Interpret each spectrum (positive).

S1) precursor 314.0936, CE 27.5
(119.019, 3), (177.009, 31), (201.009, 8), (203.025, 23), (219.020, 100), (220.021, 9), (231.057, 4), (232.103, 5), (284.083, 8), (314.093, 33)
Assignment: Candidate ion formulas, none certain: C16H13FN3O3+ (score 0.73, explains 60%). If right, neutral C16H12FN3O3, [M+H]+. Under C16H13FN3O3+: assigned ions: 284.083 C15H11FN3O2+, 231.057 C12H8FN2O2+. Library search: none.

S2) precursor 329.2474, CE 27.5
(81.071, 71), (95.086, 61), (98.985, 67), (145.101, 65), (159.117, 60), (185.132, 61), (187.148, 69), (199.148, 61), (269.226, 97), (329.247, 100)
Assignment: Mass differences fit C2H4O2 to 269.226. Low-mass fragments fit 159.117 C12H15+, 145.101 C11H13+, 95.086 C7H11+, 81.071 C6H9+. No formula scored well. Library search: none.

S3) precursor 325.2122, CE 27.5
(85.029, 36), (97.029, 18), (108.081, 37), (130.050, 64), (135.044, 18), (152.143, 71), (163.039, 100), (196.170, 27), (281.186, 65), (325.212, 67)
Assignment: Mass differences fit C5H7NO3 to 196.170. Low-mass fragments fit 152.143 C10H18N+, 130.050 C5H8NO3+, 108.081 C7H10N+, 97.029 C5H5O2+, 85.029 C4H5O2+. No formula scored well. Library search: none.

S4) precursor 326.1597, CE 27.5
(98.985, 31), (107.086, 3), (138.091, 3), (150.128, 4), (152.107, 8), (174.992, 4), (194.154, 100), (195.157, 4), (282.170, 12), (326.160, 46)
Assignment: Mass differences fit CO2 to 282.170. Low-mass fragments fit 152.107 C9H14NO+. No formula scored well. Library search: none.

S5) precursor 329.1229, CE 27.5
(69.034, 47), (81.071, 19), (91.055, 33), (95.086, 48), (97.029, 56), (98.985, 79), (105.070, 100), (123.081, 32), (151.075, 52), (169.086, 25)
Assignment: C15H21O8+; most likely C15H20O8 as [M+H]+. No structure assigned.
Annotated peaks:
- 69.034 C4H5O+
- 81.071 C6H9+
- 91.055 C7H7+
- 95.086 C7H11+
- 97.029 C5H5O2+
- 105.070 C8H9+
- 123.081 C8H11O+
- 151.075 C9H11O2+ (C6H10O6 lost)
- 169.086 C9H13O3+ (C6H8O5 lost)

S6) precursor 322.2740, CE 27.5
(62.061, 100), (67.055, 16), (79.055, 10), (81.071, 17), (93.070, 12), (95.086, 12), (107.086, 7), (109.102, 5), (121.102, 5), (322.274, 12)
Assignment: Tentatively the lipid NAE 18:3 (C20H35NO2, [M+H]+).
Annotated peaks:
- 62.061 C2H8NO+
- 67.055 C5H7+
- 79.055 C6H7+
- 81.071 C6H9+
- 93.070 C7H9+
- 95.086 C7H11+
- 107.086 C8H11+
- 109.102 C8H13+
- 121.102 C9H13+
- 322.274 C20H36NO2+ precursor

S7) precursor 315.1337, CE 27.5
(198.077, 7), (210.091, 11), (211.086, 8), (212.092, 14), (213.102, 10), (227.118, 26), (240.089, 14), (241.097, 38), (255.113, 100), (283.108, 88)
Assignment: C17H19N2O4+; most likely C17H18N2O4 as [M+H]+. No structure assigned.
Annotated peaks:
- 198.077 C9H12NO4+ (C8H7N lost)
- 210.091 C14H12NO+ (C3H7NO3 lost)
- 211.086 C13H11N2O+ (C4H8O3 lost)
- 212.092 C10H14NO4+ (C7H5N lost)
- 213.102 C13H13N2O+ (C4H6O3 lost)
- 227.118 C14H15N2O+ (C3H4O3 lost)
- 241.097 C14H13N2O2+ (C3H6O2 lost)
- 255.113 C15H15N2O2+ (C2H4O2 lost)
- 283.108 C16H15N2O3+ (CH4O lost)

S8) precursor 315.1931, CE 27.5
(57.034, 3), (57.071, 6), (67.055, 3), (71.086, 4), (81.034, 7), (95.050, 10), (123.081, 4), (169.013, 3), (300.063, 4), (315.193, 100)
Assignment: Low-mass fragments fit 123.081 C8H11O+, 95.050 C6H7O+, 67.055 C5H7+. No formula scored well. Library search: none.

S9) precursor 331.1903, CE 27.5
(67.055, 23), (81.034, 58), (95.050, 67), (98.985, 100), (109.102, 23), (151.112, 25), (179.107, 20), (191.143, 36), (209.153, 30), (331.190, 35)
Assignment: Composition C20H27O4+; not identified further.
Annotated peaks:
- 67.055 C5H7+
- 81.034 C5H5O+
- 95.050 C6H7O+
- 109.102 C8H13+
- 151.112 C10H15O+ (C10H12O3 lost)
- 179.107 C11H15O2+ (C9H12O2 lost)
- 191.143 C13H19O+ (C7H8O3 lost)
- 209.153 C13H21O2+ (C7H6O2 lost)
- 331.190 C20H27O4+ precursor

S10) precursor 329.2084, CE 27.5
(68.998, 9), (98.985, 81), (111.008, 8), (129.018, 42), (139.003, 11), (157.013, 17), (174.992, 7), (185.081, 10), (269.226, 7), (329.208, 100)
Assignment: Low-mass fragments fit 129.018 C5H5O4+, 111.008 C5H3O3+. No formula scored well. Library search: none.

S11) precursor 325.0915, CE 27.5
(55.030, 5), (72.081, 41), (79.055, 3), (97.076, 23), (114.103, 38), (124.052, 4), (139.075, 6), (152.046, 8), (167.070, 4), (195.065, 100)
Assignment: Low-mass fragments fit 114.103 C5H12N3+, 97.076 C5H9N2+, 72.081 C4H10N+. No formula scored well. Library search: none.

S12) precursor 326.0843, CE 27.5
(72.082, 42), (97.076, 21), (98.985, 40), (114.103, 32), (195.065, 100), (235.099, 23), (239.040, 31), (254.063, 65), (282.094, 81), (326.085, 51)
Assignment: Mass differences fit CO2 to 282.094. Low-mass fragments fit 114.103 C5H12N3+, 97.076 C5H9N2+. No formula scored well. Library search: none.

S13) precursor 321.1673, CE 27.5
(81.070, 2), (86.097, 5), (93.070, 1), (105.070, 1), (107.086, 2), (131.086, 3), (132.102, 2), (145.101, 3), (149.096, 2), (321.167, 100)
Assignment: Low-mass fragments fit 149.096 C10H13O+, 145.101 C11H13+, 132.102 C6H14NO2+, 131.086 C10H11+, 107.086 C8H11+, 105.070 C8H9+, 93.070 C7H9+, 86.097 C5H12N+, 81.070 C6H9+. No formula scored well. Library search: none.

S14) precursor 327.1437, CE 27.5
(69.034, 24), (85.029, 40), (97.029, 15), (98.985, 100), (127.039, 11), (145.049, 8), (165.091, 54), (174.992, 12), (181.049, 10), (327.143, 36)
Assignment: Mass differences fit C6H10O5 to 165.091. Low-mass fragments fit 127.039 C6H7O3+, 97.029 C5H5O2+, 85.029 C4H5O2+. No formula scored well. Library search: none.

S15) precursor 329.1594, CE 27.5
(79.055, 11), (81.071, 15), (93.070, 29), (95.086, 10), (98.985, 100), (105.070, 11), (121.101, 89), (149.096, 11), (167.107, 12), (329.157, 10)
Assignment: Best ion formula, uncertain: C16H25O7+.
Annotated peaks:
- 79.055 C6H7+
- 81.071 C6H9+
- 93.070 C7H9+
- 95.086 C7H11+
- 105.070 C8H9+
- 121.101 C9H13+
- 149.096 C10H13O+ (C6H12O6 lost)
- 167.107 C10H15O2+ (C6H10O5 lost)
- 329.157 C16H25O7+ precursor

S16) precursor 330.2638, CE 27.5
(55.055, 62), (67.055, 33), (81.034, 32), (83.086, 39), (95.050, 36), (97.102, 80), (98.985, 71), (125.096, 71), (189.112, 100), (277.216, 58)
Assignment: C18H36NO4+; most likely C18H32O4 as [M+NH4]+. No structure assigned.
Annotated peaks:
- 55.055 C4H7+
- 67.055 C5H7+
- 81.034 C5H5O+
- 83.086 C6H11+
- 95.050 C6H7O+
- 97.102 C7H13+
- 125.096 C8H13O+
- 189.112 C9H17O4+ (C9H19N lost)
- 277.216 C18H29O2+ (2 H2O + NH3 lost)

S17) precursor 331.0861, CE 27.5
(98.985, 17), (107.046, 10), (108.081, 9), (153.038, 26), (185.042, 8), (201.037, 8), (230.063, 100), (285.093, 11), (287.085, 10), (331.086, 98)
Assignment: Low-mass fragments fit 108.081 C7H10N+. No formula scored well. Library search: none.

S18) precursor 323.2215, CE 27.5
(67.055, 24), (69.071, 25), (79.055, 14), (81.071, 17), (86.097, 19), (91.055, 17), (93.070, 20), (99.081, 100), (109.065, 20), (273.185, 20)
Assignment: Low-mass fragments fit 109.065 C7H9O+, 99.081 C6H11O+, 93.070 C7H9+, 91.055 C7H7+, 86.097 C5H12N+, 81.071 C6H9+, 79.055 C6H7+. No formula scored well. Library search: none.

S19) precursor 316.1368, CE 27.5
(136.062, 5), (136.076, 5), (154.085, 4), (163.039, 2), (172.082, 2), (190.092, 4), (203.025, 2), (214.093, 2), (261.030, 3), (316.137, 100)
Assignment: Mass differences fit C6H10O5 to 154.085. Low-mass fragments fit 136.076 C8H10NO+, 136.062 C5H6N5+. No formula scored well. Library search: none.

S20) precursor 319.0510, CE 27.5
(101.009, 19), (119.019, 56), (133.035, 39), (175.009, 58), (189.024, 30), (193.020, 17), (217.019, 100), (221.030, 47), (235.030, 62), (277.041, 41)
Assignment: Mass differences fit C2H2O to 277.041. No formula scored well. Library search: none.

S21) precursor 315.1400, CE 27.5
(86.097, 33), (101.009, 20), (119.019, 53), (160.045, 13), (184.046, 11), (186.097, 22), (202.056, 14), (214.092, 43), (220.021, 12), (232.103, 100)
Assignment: Mass differences fit C5H7NO3 to 186.097. Low-mass fragments fit 86.097 C5H12N+. No formula scored well. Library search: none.

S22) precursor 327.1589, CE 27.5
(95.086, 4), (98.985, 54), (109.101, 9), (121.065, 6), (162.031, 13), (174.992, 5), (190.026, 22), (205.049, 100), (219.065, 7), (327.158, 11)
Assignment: C20H23O4+; most likely C20H22O4 as [M+H]+. No structure assigned. Class: Coumarins and derivatives.
Annotated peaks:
- 109.101 C8H13+
- 121.065 C8H9O+
- 162.031 C9H6O3+•
- 190.026 C10H6O4+•
- 205.049 C11H9O4+ (C9H14 lost)
- 219.065 C12H11O4+ (C8H12 lost)
- 327.158 C20H23O4+ precursor

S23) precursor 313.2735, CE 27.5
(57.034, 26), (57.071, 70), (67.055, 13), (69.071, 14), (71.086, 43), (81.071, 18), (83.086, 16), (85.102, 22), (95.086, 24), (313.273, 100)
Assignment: Probably MG 16:0, C19H38O4, as [M+H-H2O]+.
Annotated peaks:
- 57.034 C3H5O+
- 57.071 C4H9+
- 67.055 C5H7+
- 69.071 C5H9+
- 71.086 C5H11+
- 81.071 C6H9+
- 83.086 C6H11+
- 85.102 C6H13+
- 95.086 C7H11+
- 313.273 C19H37O3+ precursor

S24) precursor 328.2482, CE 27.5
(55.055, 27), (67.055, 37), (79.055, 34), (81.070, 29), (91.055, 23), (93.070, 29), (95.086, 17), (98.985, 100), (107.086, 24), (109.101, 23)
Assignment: C18H34NO4+; most likely C18H30O4 as [M+NH4]+. No structure assigned.
Annotated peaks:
- 55.055 C4H7+
- 67.055 C5H7+
- 79.055 C6H7+
- 81.070 C6H9+
- 91.055 C7H7+
- 93.070 C7H9+
- 95.086 C7H11+
- 107.086 C8H11+
- 109.101 C8H13+

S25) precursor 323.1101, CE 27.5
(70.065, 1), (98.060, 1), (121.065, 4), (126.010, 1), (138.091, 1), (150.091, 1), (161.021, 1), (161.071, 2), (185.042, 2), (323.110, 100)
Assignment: Low-mass fragments fit 138.091 C8H12NO+, 121.065 C8H9O+, 98.060 C5H8NO+, 70.065 C4H8N+. No formula scored well. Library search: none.

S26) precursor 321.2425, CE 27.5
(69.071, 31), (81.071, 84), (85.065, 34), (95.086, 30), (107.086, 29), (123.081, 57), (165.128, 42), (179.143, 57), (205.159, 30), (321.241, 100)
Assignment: Low-mass fragments fit 165.128 C11H17O+, 123.081 C8H11O+, 107.086 C8H11+, 95.086 C7H11+. No formula scored well. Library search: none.

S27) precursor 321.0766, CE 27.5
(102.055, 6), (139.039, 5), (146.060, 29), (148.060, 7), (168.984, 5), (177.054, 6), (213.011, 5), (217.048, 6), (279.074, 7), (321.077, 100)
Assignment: Low-mass fragments fit 146.060 C9H8NO+, 139.039 C7H7O3+, 102.055 C4H8NO2+. No formula scored well. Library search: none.

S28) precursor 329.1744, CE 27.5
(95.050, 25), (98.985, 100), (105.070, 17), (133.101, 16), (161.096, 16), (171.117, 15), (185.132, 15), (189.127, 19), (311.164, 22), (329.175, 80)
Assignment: Composition C20H25O4+; not identified further.
Annotated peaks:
- 95.050 C6H7O+
- 105.070 C8H9+
- 133.101 C10H13+ (C10H12O4 lost)
- 161.096 C11H13O+ (C9H12O3 lost)
- 171.117 C13H15+ (C7H10O4 lost)
- 185.132 C14H17+ (C6H8O4 lost)
- 189.127 C13H17O+ (C7H8O3 lost)
- 311.164 C20H23O3+ (H2O lost)
- 329.175 C20H25O4+ precursor

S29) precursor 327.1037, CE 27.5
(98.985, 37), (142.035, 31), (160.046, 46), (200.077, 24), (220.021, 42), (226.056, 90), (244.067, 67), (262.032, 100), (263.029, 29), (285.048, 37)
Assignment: No formula scored well. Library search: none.

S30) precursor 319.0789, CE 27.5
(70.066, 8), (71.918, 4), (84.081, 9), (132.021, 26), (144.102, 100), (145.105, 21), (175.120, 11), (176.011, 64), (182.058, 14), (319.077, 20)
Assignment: Low-mass fragments fit 144.102 C7H14NO2+, 84.081 C5H10N+, 70.066 C4H8N+. No formula scored well. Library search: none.

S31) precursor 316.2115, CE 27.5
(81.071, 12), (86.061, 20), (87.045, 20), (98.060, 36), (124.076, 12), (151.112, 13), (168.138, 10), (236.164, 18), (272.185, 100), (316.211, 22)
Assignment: Best ion formula, uncertain: C16H30NO5+.
Annotated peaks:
- 81.071 C6H9+
- 86.061 C4H8NO+
- 87.045 C4H7O2+
- 98.060 C5H8NO+
- 124.076 C7H10NO+ (C9H20O4 lost)
- 151.112 C10H15O+ (C6H15NO4 lost)
- 168.138 C10H18NO+ (C6H12O4 lost)
- 236.164 C14H22NO2+ (C2H8O3 lost)
- 272.185 C14H26NO4+ (C2H4O lost)
- 316.211 C16H30NO5+ precursor

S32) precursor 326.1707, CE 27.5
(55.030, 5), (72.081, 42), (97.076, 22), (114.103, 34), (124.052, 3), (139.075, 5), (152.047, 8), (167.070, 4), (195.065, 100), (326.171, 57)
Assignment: [M+H]+ of C15H23N3O5; best candidate, uncertain: 4-(diaminomethylideneamino)butyl 3,4,5-trimethoxybenzoate, COc1cc(C(=O)OCCCCN=C(N)N)cc(OC)c1OC. Class: Benzene and substituted derivatives.
Annotated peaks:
- 55.030 C2H3N2+
- 72.081 C4H10N+
- 97.076 C5H9N2+
- 114.103 C5H12N3+
- 139.075 C8H11O2+ (C7H13N3O3 lost)
- 167.070 C9H11O3+ (C6H13N3O2 lost)
- 195.065 C10H11O4+ (C5H13N3O lost)
- 326.171 C15H24N3O5+ precursor
Candidates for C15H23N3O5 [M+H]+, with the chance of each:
- 4-(diaminomethylideneamino)butyl 3,4,5-trimethoxybenzoate, COc1cc(C(=O)OCCCCN=C(N)N)cc(OC)c1OC, p=0.67
- none of these, p=0.33

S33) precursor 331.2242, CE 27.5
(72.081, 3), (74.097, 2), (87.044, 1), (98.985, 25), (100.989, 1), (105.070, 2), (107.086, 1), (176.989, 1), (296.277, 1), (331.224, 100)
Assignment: Low-mass fragments fit 105.070 C8H9+, 74.097 C4H12N+, 72.081 C4H10N+. No formula scored well. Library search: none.

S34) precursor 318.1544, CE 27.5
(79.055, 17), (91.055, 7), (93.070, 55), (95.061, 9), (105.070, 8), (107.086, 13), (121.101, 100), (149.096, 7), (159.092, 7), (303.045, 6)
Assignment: Candidate ion formulas, none certain: C14H24NO7+ (score 0.72, explains 56%). Under C14H24NO7+: assigned ions: 149.096 C10H13O+, 121.101 C9H13+, 107.086 C8H11+, 105.070 C8H9+, 93.070 C7H9+, 91.055 C7H7+, 79.055 C6H7+. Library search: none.

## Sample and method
Organism listed for the study: Leonurus japonicus
Acquired on: Q Exactive
Data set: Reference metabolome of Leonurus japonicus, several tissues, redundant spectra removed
